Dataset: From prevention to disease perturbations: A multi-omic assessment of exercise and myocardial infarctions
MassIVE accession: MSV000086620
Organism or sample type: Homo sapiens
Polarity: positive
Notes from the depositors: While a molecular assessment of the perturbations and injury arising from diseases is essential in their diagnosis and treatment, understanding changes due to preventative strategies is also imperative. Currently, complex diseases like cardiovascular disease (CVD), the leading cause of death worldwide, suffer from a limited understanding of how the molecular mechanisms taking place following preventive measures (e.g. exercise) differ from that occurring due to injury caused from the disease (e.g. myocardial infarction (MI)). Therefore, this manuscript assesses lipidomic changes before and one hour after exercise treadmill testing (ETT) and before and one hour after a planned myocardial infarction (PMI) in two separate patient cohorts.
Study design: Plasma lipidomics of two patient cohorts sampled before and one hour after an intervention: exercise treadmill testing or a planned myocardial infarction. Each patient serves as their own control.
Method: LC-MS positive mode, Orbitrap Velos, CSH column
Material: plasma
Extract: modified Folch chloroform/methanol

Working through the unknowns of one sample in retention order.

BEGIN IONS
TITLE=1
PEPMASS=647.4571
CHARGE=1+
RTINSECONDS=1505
147.1169 1 C11H15+
189.1639 1 C14H21+
291.1142 1 C16H20O3P+
347.1771 4 C20H28O3P+
371.2939 1
385.2291 1
403.2397 1 C24H36O3P+
441.2918 11
442.2949 1
591.3954 3 C38H56O3P+ loss of C4H8
647.4579 100 C42H64O3P+ precursor
END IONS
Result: Tentatively Irgafos 168, CC(C)(C)c1ccc(OP(Oc2ccc(C(C)(C)C)cc2C(C)(C)C)Oc2ccc(C(C)(C)C)cc2C(C)(C)C)c(C(C)(C)C)c1 (C42H63O3P, [M+H]+).
Ranked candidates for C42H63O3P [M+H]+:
  Irgafos 168, CC(C)(C)c1ccc(OP(Oc2ccc(C(C)(C)C)cc2C(C)(C)C)Oc2ccc(C(C)(C)C)cc2C(C)(C)C)c(C(C)(C)C)c1: 0.61
  tris(3,5-ditert-butylphenyl) phosphite, CC(C)(C)c1cc(OP(Oc2cc(C(C)(C)C)cc(C(C)(C)C)c2)Oc2cc(C(C)(C)C)cc(C(C)(C)C)c2)cc(C(C)(C)C)c1: 0.07
  something else: 0.32

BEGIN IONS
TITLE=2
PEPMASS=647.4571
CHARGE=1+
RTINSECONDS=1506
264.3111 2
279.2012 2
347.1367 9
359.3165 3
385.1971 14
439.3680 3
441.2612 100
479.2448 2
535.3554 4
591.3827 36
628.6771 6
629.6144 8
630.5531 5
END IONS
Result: Composition C42H64O3P+; not identified further. A better scan would help confirm this.

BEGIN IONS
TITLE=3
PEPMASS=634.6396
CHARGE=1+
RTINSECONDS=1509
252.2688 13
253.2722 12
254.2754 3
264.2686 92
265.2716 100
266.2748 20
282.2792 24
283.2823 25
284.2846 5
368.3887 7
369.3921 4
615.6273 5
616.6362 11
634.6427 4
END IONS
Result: Best ion formula, uncertain: C42H82NO2+. What was isolated is the M+2 isotope of that ion.

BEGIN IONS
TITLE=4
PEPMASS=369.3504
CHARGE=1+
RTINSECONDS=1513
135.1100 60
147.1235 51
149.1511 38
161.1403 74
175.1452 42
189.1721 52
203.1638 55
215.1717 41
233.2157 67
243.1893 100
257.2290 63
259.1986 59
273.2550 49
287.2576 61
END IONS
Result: Best ion formula, uncertain: C27H45+. A better scan would help confirm this. Much of the strong signal is not assigned to this ion.

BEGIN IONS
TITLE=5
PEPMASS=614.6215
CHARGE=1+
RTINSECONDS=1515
264.2682 100 C18H34N+
614.6235 20 C42H80NO+ precursor
END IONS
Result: Tentatively the lipid Cer 42:1;O2 (C42H83NO3, [M+H-2H2O]+).

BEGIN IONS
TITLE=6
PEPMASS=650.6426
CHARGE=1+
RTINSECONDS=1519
266.2847 6 C18H36N+
267.2885 7
278.2831 15 C19H36N+
279.2871 34
280.2903 37
281.2942 14
282.2788 50 C18H36NO+
297.2982 7
298.3017 7
300.2892 100 C18H38NO2+
310.3096 12 C20H40NO+
328.3204 34 C20H42NO2+
395.3890 14 C26H51O2+
632.6362 14
END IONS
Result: Likely formula C42H85NO4 ([M+H-H2O]+, ion C42H84NO3+).

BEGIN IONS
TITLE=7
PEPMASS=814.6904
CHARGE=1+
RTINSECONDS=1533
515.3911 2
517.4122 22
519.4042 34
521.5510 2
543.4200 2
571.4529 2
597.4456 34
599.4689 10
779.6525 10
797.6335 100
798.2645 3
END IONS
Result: Composition C51H92NO6+; not identified further. A better scan would help confirm this. Much of the strong signal is not assigned to this ion.

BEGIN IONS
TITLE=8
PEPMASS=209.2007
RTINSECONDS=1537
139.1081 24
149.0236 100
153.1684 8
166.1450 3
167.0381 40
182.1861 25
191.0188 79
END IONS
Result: Composition C13H25N2+; not identified further. A better scan would help confirm this. Much of the strong signal is not assigned to this ion.

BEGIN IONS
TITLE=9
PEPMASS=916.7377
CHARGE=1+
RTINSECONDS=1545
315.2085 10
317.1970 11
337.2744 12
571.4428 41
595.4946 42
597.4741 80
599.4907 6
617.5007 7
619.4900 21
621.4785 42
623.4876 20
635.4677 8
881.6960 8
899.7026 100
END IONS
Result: Best ion formula, uncertain: C59H98NO6+.

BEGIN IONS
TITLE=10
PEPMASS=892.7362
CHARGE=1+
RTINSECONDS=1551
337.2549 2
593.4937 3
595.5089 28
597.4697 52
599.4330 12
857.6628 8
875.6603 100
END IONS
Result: Composition C57H98NO6+; not identified further. Much of the strong signal is not assigned to this ion.

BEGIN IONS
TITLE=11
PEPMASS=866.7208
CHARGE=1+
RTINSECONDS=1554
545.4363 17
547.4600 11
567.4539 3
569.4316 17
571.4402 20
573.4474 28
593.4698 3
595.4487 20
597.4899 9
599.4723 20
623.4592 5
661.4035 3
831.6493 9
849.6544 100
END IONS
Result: Best ion formula, uncertain: C55H96NO6+. Much of the strong signal is not assigned to this ion.

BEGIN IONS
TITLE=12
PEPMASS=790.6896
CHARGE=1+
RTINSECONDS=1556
491.4792 20
493.4607 100 C32H61O3+
517.4795 4
519.4869 72
521.4695 8
545.5050 22
547.5082 15 C36H67O3+
573.5127 92 C37H67NO3+•
575.5023 9 C37H67O4+
601.5550 22 C40H73O3+
755.6974 12
773.0795 3
773.7109 76
END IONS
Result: Best ion formula, uncertain: C49H92NO6+. A better scan would help confirm this.

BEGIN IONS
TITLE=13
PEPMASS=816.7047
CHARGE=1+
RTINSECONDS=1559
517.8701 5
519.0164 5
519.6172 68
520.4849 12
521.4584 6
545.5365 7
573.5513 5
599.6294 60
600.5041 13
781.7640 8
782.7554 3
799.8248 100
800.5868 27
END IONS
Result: Best ion formula, uncertain: C51H94NO6+.

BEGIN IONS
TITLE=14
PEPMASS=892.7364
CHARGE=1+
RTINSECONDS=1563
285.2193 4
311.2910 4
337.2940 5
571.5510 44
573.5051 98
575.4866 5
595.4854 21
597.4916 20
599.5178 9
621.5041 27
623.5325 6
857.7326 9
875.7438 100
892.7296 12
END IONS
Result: Best ion formula, uncertain: C57H98NO6+. A better scan would help confirm this.

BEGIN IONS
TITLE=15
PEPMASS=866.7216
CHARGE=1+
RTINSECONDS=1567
311.2197 6
521.4542 100 C33H61O4+
545.4396 20
547.4650 19
567.4248 7
569.4624 7
571.4622 6
595.4899 7 C36H67O6+
599.4974 20
621.4753 8
623.5164 8
649.5224 7
831.6934 8
849.6937 74 C55H93O6+ loss of NH3
END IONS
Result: Likely formula C55H92O6 ([M+NH4]+, ion C55H96NO6+).

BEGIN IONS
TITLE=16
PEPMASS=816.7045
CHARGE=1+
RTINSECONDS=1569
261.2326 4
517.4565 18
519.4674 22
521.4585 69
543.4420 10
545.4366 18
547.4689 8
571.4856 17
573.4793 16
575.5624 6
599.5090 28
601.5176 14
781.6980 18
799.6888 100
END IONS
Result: Composition C51H94NO6+; not identified further.

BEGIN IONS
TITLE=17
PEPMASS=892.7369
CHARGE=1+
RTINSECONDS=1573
285.2818 3
311.2682 6
317.2596 5
547.5334 100
571.5277 12 C35H71O5+
573.5338 23
595.5298 12 C37H71O5+
597.5045 7
599.5482 3
619.5193 5
621.5305 8
647.5341 15
857.7778 5
875.7834 51
END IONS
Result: Best ion formula, uncertain: C57H98NO6+.

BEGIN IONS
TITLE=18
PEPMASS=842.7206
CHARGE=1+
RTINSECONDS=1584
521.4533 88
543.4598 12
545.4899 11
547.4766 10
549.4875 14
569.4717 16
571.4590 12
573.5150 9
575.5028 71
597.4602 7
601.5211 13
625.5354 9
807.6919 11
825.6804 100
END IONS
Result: Composition C53H96NO6+; not identified further.

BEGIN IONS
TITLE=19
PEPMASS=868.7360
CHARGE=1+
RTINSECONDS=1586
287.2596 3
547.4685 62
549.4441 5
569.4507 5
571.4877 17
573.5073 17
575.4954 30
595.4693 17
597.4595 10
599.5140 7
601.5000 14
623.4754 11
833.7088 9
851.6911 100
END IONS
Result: Composition C55H98NO6+; not identified further.

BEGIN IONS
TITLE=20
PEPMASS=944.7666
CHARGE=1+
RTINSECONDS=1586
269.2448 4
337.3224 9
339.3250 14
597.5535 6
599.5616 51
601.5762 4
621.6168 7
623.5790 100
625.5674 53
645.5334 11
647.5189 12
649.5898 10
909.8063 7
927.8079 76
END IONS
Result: Composition C61H102NO6+; not identified further. A better scan would help confirm this.

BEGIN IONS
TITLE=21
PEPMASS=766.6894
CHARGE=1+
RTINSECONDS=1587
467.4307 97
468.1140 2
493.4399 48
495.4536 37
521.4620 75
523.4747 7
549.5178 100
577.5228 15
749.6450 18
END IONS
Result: Composition C47H92NO6+; not identified further. A better scan would help confirm this.

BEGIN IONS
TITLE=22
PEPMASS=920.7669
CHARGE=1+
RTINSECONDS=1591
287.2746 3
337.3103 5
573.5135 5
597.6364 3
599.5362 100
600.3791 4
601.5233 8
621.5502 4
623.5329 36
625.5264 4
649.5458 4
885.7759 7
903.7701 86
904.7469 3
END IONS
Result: Best ion formula, uncertain: C59H102NO6+. A better scan would help confirm this.

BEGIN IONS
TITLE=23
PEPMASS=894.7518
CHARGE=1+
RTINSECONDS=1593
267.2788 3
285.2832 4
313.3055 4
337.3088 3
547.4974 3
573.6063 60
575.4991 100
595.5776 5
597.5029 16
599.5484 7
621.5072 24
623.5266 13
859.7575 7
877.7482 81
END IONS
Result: Best ion formula, uncertain: C57H100NO6+.

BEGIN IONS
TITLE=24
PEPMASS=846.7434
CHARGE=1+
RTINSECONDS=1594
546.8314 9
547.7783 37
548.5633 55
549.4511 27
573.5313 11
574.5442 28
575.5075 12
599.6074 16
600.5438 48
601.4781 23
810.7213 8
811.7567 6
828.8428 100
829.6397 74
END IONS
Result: Best ion formula, uncertain: C53H98NO6+. What was isolated is the M+2 isotope of that ion.

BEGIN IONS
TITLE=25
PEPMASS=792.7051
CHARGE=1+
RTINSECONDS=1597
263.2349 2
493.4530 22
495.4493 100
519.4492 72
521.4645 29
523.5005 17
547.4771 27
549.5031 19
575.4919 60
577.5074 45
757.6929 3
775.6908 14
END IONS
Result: Composition C49H94NO6+; not identified further.

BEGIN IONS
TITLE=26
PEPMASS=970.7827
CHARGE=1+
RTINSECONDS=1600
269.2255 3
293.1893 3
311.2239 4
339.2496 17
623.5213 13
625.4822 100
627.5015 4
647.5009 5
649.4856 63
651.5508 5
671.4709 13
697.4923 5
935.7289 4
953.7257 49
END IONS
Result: Likely formula C63H100O6 ([M+NH4]+, ion C63H104NO6+).

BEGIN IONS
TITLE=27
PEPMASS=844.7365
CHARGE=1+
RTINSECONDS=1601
261.2603 2
545.5066 15
547.5294 37
549.5156 36
571.5135 23
573.5160 27
575.5289 11 C37H69NO3+•
599.5401 32 C40H71O3+
601.5421 10
809.7498 15
827.7317 100 C53H97NO5+•
END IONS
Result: Best ion formula, uncertain: C53H98NO6+.

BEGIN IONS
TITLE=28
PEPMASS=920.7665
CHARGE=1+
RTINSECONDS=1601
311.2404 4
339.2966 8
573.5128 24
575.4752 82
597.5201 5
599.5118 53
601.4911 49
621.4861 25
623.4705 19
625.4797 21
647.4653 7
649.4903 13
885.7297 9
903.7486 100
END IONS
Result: Composition C59H102NO6+; not identified further.

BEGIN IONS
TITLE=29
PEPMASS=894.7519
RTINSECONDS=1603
293.2310 3
311.2420 6
313.2767 3
547.5364 3
549.4757 100 C34H63NO4+•
573.4649 12
575.4932 13
595.4397 5
599.4846 5
621.4821 15
623.4734 9
649.5032 5
859.6849 3
877.6951 40
END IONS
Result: Composition C57H100NO6+; not identified further. A better scan would help confirm this.
